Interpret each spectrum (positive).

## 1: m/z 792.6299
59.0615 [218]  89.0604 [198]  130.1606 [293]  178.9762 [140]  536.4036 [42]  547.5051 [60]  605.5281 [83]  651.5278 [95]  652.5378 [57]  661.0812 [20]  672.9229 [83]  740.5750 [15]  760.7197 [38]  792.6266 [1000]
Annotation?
Low-mass fragments fit 130.1606 C8H20N+, 89.0604 C4H9O2+, 59.0615 C2H7N2+. Possible markers: 89.0604 (polyethylene glycol unit). tR 11.8 min. CE 20.

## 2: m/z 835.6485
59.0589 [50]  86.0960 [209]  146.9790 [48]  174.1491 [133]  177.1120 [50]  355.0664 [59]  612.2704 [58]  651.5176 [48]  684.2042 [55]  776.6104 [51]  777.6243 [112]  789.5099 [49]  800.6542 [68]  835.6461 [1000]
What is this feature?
Low-mass fragments fit 86.0960 C5H12N+, 59.0589 C2H7N2+. Possible markers: 86.0960 (leucine or isoleucine immonium). tR 11.8 min. CE 20.

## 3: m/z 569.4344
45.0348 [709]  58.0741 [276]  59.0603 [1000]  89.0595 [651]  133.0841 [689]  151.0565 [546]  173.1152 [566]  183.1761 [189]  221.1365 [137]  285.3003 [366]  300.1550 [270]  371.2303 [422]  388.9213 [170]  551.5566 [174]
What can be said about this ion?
Low-mass fragments fit 89.0595 C4H9O2+, 59.0603 C2H7N2+, 45.0348 C2H5O+. Possible markers: 89.0595 (polyethylene glycol unit). tR 11.8 min. CE 20.

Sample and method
Source given for the study: Mesocricetus auratus
MS platform: Agilent 6545 QTOF
Study design: Untargeted lipidomics of Syrian hamster brain across hibernation stages: torpor, arousal and euthermic control. The study uses iterative MS/MS to annotate brain lipids and re-identify a methylated lysophosphatidic acid that increases in torpor.
Sample: material: Brain; chromatography: Reversed phase; Agilent InfinityLab Poroshell 120 EC-C18 (100 x 3mm,2.7um)
Data set: Advanced Lipidomics Using UHPLC-ESI-QTOF-MS/MS Reveals Novel Lipids in Hibernating Syrian Hamsters
